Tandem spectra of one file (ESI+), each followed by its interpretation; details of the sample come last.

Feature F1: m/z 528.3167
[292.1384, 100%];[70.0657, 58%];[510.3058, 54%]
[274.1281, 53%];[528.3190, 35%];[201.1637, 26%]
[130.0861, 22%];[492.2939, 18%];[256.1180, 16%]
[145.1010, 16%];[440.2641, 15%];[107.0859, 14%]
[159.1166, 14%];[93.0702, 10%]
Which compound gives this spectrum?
Ion formula probably C27H46NO9+. Observed at 267 s.
Assigned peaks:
528.3190 C27H46NO9+ (precursor)
510.3058 C27H44NO8+ loss of H2O
440.2641 C23H38NO7+ loss of C4H8O2
274.1281 C12H20NO6+
256.1180 C12H18NO5+
201.1637 C15H21+
159.1166 C12H15+
145.1010 C11H13+
130.0861 C6H12NO2+
107.0859 C8H11+
93.0702 C7H9+
70.0657 C4H8N+

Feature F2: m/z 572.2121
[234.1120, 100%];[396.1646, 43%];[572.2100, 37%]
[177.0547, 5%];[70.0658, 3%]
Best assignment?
Ion formula probably C29H34NO11+. Observed at 263 s.
Assigned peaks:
572.2100 C29H34NO11+ (precursor)
396.1646 C19H26NO8+
234.1120 C13H16NO3+
177.0547 C10H9O3+

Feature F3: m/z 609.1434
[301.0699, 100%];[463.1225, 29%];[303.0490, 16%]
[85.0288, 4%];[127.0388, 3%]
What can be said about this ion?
C27H29O16+; most likely C27H28O16 as [M+H]+. No structure assigned. Observed at 280 s.

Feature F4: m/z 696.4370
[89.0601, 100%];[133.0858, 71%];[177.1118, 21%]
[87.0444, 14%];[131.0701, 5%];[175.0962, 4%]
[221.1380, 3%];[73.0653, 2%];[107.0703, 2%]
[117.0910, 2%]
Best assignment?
Likely HO-PEG15-OH, OCCOCCOCCOCCOCCOCCOCCOCCOCCOCCOCCOCCOCCOCCOCCO (C30H62O16, [M+NH4]+). Likely class: Organooxygen compounds. Observed at 267 s.
Ranked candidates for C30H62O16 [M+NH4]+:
HO-PEG15-OH, OCCOCCOCCOCCOCCOCCOCCOCCOCCOCCOCCOCCOCCOCCOCCO: 0.89
other: 0.11
Assigned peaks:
177.1118 C8H17O4+ (piece *CCOCCOCCOCCO)
133.0858 C6H13O3+ (piece *CCOCCOCCO)
131.0701 C6H11O3+
89.0601 C4H9O2+ (piece *CCOCCO)
87.0444 C4H7O2+

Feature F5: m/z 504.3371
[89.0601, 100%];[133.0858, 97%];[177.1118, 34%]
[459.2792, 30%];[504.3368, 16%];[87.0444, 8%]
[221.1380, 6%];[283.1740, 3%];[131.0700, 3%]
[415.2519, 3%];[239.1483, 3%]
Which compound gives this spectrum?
[M+NH4]+ of C22H46O11; best candidate, uncertain: CCOCCOCCOCCOCCOCCOCCOCCOCCOCCOCCO. Observed at 240 s.
Ranked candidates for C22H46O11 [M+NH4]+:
CCOCCOCCOCCOCCOCCOCCOCCOCCOCCOCCO: 0.64
OCCOCCOCCOCCOCCCCOCCOCCOCCOCCOCCO: 0.03
other: 0.33
Assigned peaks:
504.3368 C22H50NO11+ (precursor)
459.2792 C20H43O11+ loss of C2H7N
221.1380 C10H21O5+
177.1118 C8H17O4+
133.0858 C6H13O3+
89.0601 C4H9O2+
87.0444 C4H7O2+

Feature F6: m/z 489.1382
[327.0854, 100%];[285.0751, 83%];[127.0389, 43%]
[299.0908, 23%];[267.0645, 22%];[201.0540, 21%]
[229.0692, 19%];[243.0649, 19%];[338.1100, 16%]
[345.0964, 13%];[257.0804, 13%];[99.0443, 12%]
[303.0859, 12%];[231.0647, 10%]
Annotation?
The ion is C24H25O11+. Observed at 297 s.
Assigned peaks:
345.0964 C18H17O7+
303.0859 C16H15O6+
299.0908 C17H15O5+
285.0751 C16H13O5+
267.0645 C16H11O4+
257.0804 C15H13O4+
243.0649 C14H11O4+
231.0647 C13H11O4+
201.0540 C12H9O3+
127.0389 C6H7O3+
99.0443 C5H7O2+

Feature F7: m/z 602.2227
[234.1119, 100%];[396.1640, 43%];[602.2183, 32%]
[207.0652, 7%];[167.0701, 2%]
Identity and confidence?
Tentative formulas, best first: C30H36NO12+, score 0.81. If C30H36NO12+: fragment formulas: 234.1119 C13H16NO3+, 207.0652 C11H11O4+. Observed at 261 s.

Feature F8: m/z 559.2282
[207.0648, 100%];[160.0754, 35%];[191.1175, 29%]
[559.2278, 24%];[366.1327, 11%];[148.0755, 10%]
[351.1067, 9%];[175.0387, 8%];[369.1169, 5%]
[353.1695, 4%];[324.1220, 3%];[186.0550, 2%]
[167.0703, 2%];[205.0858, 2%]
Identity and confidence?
C28H35N2O10+; most likely C28H34N2O10 as [M+H]+. No structure assigned. Observed at 252 s.
Ranked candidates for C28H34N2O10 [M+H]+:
CNCCc1c[nH]c2ccc(OC3OC(COC(=O)C=Cc4cc(OC)c(O)c(OC)c4)C(O)C(O)C3O)cc12 (in silico): 0.16
other: 0.84
Assigned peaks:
559.2278 C28H35N2O10+ (precursor)
351.1067 C17H19O8+
207.0648 C11H11O4+
191.1175 C11H15N2O+
175.0387 C10H7O3+
160.0754 C10H10NO+
148.0755 C9H10NO+

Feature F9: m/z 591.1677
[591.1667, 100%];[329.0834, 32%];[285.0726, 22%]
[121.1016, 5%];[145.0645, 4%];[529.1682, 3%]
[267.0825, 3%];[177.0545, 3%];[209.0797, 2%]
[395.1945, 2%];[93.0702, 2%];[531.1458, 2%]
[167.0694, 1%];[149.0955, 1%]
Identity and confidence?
C26H32NaO14+; most likely C26H32O14 as [M+Na]+. No structure assigned. Observed at 264 s.

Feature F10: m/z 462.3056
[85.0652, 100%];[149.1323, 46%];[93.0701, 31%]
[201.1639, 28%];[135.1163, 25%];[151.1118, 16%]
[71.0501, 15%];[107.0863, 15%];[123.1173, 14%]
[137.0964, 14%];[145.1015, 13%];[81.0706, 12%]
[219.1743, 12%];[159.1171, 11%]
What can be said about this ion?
C23H44NO8+; most likely C23H40O8 as [M+NH4]+. No structure assigned. Observed at 282 s.
Assigned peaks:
219.1743 C15H23O+
201.1639 C15H21+
159.1171 C12H15+
151.1118 C10H15O+
149.1323 C11H17+
145.1015 C11H13+
137.0964 C9H13O+
135.1163 C10H15+
123.1173 C9H15+
107.0863 C8H11+
93.0701 C7H9+
85.0652 C5H9O+
81.0706 C6H9+
71.0501 C4H7O+

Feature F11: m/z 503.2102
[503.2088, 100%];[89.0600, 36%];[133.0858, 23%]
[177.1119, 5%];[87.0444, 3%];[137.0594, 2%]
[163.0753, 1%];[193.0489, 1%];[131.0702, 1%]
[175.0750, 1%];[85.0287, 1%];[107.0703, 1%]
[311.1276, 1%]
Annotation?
Ion formula probably C21H36NaO12+. This scan alone may not settle the call. Observed at 246 s.
Assigned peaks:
503.2088 C21H36NaO12+ (precursor)
177.1119 C8H17O4+
137.0594 C8H9O2+
133.0858 C6H13O3+
89.0600 C4H9O2+
87.0444 C4H7O2+

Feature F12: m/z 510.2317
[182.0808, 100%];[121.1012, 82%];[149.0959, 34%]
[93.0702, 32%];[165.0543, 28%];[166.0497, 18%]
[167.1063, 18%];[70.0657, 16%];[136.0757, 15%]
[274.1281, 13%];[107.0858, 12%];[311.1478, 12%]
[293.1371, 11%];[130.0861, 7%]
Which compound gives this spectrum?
Ion formula probably C25H36NO10+. Observed at 254 s.
Assigned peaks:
274.1281 C12H20NO6+
182.0808 C9H12NO3+
167.1063 C10H15O2+
166.0497 C8H8NO3+
165.0543 C9H9O3+
149.0959 C10H13O+
136.0757 C8H10NO+
130.0861 C6H12NO2+
121.1012 C9H13+
107.0858 C8H11+
93.0702 C7H9+
70.0657 C4H8N+

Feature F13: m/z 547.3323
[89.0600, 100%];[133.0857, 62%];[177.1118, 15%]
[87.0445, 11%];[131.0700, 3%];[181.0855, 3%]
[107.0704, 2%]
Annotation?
Likely dodecaethylene glycol, OCCOCCOCCOCCOCCOCCOCCOCCOCCOCCOCCOCCO (C24H50O13, [M+H]+). Likely class: Organooxygen compounds. Observed at 253 s.
Ranked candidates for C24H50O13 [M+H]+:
dodecaethylene glycol, OCCOCCOCCOCCOCCOCCOCCOCCOCCOCCOCCOCCO: 0.84
other: 0.16
Assigned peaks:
177.1118 C8H17O4+ (piece *CCOCCOCCOCCO)
133.0857 C6H13O3+ (piece *CCOCCOCCO)
89.0600 C4H9O2+ (piece *CCOCCO)
87.0445 C4H7O2+

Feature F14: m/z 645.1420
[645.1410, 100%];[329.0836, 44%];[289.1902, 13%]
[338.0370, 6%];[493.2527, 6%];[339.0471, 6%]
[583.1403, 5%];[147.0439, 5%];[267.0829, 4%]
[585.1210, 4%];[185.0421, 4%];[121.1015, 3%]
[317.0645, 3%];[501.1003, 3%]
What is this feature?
[M+Na]+ of C28H30O16; a weak lead is COc1cc(-c2oc3cc(O)cc(O)c3c(=O)c2OC2OC(COC(=O)CC(C)(O)CC(=O)O)C(O)C(O)C2O)ccc1O or something close to it. Observed at 298 s.
Assigned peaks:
645.1410 C28H30NaO16+ (precursor)
585.1210 C26H26NaO14+ loss of C2H4O2
501.1003 C22H22NaO12+
339.0471 C16H12NaO7+
329.0836 C12H18NaO9+
317.0645 C14H14NaO7+
185.0421 C6H10NaO5+
147.0439 C9H7O2+
121.1015 C9H13+

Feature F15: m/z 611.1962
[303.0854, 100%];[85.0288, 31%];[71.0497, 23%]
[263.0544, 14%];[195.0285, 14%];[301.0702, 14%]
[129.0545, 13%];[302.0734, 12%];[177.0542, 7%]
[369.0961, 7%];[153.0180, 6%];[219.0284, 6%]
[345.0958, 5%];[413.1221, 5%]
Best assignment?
The ion is C28H35O15+. Observed at 280 s.
Assigned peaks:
413.1221 C22H21O8+
369.0961 C20H17O7+
301.0702 C16H13O6+
263.0544 C13H11O6+
219.0284 C11H7O5+
195.0285 C9H7O5+
177.0542 C10H9O3+
153.0180 C7H5O4+
129.0545 C6H9O3+
85.0288 C4H5O2+
71.0497 C4H7O+

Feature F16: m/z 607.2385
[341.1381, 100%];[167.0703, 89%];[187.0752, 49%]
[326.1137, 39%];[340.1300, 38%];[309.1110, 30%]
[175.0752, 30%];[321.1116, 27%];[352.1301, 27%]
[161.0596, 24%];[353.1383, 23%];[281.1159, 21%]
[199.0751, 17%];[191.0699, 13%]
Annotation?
[M+H]+ of C30H38O13; a weak lead is Woorenoside II, COc1cc(C2Oc3c(OC)cc(C=CCOC4OC(CO)C(O)C(O)C4O)cc3C2COC(C)=O)cc(OC)c1OC or something close to it. Observed at 272 s.
Assigned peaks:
353.1383 C21H21O5+
352.1301 C21H20O5+•
341.1381 C20H21O5+
340.1300 C20H20O5+•
321.1116 C20H17O4+
199.0751 C13H11O2+
191.0699 C11H11O3+
187.0752 C12H11O2+
175.0752 C11H11O2+
167.0703 C9H11O3+
161.0596 C10H9O2+

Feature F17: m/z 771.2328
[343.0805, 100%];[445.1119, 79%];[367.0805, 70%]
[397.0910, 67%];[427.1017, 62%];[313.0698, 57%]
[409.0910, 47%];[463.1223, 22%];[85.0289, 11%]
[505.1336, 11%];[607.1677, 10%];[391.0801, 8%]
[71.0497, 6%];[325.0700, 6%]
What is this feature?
[M+H]+ of C34H42O20; a weak lead is 7-O-[alpha-rhamnosyl-(1->2)-glucosyl]isoscoparin, COc1cc(-c2cc(=O)c3c(O)c(C4OC(CO)C(O)C(O)C4O)c(OC4OC(CO)C(O)C(O)C4OC4OC(C)C(O)C(O)C4O)cc3o2)ccc1O or something close to it. Likely class: Flavonoids. Observed at 248 s.
Assigned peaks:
607.1677 C28H31O15+
505.1336 C24H25O12+
445.1119 C22H21O10+
427.1017 C22H19O9+
409.0910 C22H17O8+
397.0910 C21H17O8+
367.0805 C20H15O7+
343.0805 C18H15O7+
325.0700 C18H13O6+
85.0289 C4H5O2+
71.0497 C4H7O+

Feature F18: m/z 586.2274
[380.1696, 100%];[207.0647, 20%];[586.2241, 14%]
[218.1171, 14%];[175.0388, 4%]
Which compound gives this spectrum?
Ion formula probably C28H37NNaO11+. This ion alone may not settle the call. Observed at 270 s.
Assigned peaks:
586.2241 C28H37NNaO11+ (precursor)
218.1171 C13H16NO2+
207.0647 C11H11O4+

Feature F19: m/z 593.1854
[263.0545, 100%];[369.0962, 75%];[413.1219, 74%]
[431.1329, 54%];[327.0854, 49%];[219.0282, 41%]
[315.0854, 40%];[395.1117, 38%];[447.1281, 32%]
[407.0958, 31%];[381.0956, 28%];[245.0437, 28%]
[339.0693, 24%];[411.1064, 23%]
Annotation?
C28H33O14+; most likely C28H32O14 as [M+H]+. No structure assigned. Observed at 288 s.
Assigned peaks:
447.1281 C22H23O10+
431.1329 C22H23O9+
395.1117 C22H19O7+
369.0962 C20H17O7+
263.0545 C13H11O6+
245.0437 C13H9O5+
219.0282 C11H7O5+

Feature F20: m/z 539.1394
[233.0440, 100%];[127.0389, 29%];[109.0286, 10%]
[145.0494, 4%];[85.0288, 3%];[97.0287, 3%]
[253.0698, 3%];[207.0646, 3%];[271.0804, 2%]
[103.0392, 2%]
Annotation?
Ion formula probably C24H27O14+. Observed at 296 s.
Assigned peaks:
233.0440 C12H9O5+
127.0389 C6H7O3+
109.0286 C6H5O2+

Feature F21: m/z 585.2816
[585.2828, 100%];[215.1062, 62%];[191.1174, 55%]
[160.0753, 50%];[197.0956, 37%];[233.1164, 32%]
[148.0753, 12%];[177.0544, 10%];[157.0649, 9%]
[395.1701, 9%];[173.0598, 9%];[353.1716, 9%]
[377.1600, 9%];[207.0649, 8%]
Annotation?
No confident match or formula. Observed at 272 s.

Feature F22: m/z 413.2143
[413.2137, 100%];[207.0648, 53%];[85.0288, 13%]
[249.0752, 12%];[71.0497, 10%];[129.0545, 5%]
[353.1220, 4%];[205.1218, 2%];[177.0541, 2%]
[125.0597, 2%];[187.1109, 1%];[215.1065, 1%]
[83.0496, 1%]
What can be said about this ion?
The ion is C19H34NaO8+. This scan alone may not settle the call. Observed at 268 s.
Assigned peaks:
413.2137 C19H34NaO8+ (precursor)
207.0648 C11H11O4+
129.0545 C6H9O3+
85.0288 C4H5O2+
71.0497 C4H7O+

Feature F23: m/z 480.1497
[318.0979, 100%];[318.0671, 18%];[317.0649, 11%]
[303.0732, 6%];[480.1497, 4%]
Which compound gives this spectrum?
Ion formula probably C22H26NO11+. Observed at 277 s.
Assigned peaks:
480.1497 C22H26NO11+ (precursor)
318.0979 C16H16NO6+
317.0649 C16H13O7+

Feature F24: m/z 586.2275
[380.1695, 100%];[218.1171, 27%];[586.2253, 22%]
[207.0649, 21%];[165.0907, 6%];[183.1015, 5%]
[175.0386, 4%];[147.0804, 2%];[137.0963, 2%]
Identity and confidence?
Tentative formulas, best first: C30H36NO11+, score 0.83. If C30H36NO11+: fragments: 380.1695 C19H26NO7+, 218.1171 C13H16NO2+, 207.0649 C11H11O4+, 183.1015 C10H15O3+, 175.0386 C10H7O3+, 165.0907 C10H13O2+. Observed at 291 s.

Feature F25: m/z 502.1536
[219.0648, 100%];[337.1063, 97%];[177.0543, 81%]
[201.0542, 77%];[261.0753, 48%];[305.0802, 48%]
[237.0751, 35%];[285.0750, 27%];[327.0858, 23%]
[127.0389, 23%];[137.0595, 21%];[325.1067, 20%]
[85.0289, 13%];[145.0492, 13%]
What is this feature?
Ion formula probably C21H28NO13+. This scan alone may not settle the call. Observed at 298 s.
Assigned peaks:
337.1063 C20H17O5+
327.0858 C18H15O6+
325.1067 C19H17O5+
305.0802 C19H13O4+
261.0753 C14H13O5+
237.0751 C12H13O5+
219.0648 C12H11O4+
201.0542 C12H9O3+
177.0543 C10H9O3+
145.0492 C6H9O4+
137.0595 C8H9O2+
127.0389 C6H7O3+
85.0289 C4H5O2+

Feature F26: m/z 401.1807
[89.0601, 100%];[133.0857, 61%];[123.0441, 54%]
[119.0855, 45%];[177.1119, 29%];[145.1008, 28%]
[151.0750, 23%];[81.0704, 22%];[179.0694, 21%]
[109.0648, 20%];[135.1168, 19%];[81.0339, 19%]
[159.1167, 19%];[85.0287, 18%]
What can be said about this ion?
Ion formula probably C19H29O9+. Observed at 274 s.
Assigned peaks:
177.1119 C8H17O4+
159.1167 C12H15+
151.0750 C9H11O2+
145.1008 C11H13+
135.1168 C10H15+
133.0857 C6H13O3+
123.0441 C7H7O2+
119.0855 C9H11+
109.0648 C7H9O+
89.0601 C4H9O2+
85.0287 C4H5O2+
81.0704 C6H9+
81.0339 C5H5O+

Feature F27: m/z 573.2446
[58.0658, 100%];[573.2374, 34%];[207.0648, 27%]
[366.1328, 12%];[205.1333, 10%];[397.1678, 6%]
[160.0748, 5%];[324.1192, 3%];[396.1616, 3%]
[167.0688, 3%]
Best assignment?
C29H37N2O10+; most likely C29H36N2O10 as [M+H]+. No structure assigned. Observed at 254 s.
Ranked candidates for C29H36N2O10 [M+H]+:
COc1cc(C=CC(=O)OCC2OC(Oc3ccc4[nH]cc(CCN(C)C)c4c3)C(O)C(O)C2O)cc(OC)c1O (in silico): 0.09
COc1cc(C=CC(=O)Oc2cccc3[nH]cc(CCN(C)C)c23)cc(OC)c1OC1OC(CO)C(O)C(O)C1O (in silico): 0.06
other: 0.85
Assigned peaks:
366.1328 C21H20NO5+
207.0648 C11H11O4+
205.1333 C12H17N2O+
58.0658 C3H8N+

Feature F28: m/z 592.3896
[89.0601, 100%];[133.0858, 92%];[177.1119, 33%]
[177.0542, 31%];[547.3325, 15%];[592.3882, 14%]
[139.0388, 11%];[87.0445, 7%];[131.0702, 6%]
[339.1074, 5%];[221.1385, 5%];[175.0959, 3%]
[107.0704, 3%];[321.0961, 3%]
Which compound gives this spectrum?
C26H58NO13+; most likely C26H54O13 as [M+NH4]+. No structure assigned. Observed at 253 s.
Ranked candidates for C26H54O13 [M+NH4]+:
CCOCCOCCOCCOCCOCCOCCOCCOCCOCCOCCOCCOCCO: 0.43
OCCOCCOCCOCCOCCOCCCCOCCOCCOCCOCCOCCOCCO: 0.05
other: 0.52
Assigned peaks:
592.3882 C26H58NO13+ (precursor)
547.3325 C24H51O13+ loss of C2H7N
221.1385 C10H21O5+
177.1119 C8H17O4+
177.0542 C10H9O3+
139.0388 C7H7O3+
133.0858 C6H13O3+
131.0702 C6H11O3+
89.0601 C4H9O2+
87.0445 C4H7O2+

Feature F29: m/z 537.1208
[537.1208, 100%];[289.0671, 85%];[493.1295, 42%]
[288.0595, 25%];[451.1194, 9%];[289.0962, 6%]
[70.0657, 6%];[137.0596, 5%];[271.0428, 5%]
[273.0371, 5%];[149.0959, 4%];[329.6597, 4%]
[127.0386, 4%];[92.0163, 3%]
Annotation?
Fragments with one fitting formula: 149.0959 C10H13O+, 70.0657 C4H8N+. Observed at 298 s.

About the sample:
Organism: Citrus limonia
MS platform: Orbitrap Fusion
Sample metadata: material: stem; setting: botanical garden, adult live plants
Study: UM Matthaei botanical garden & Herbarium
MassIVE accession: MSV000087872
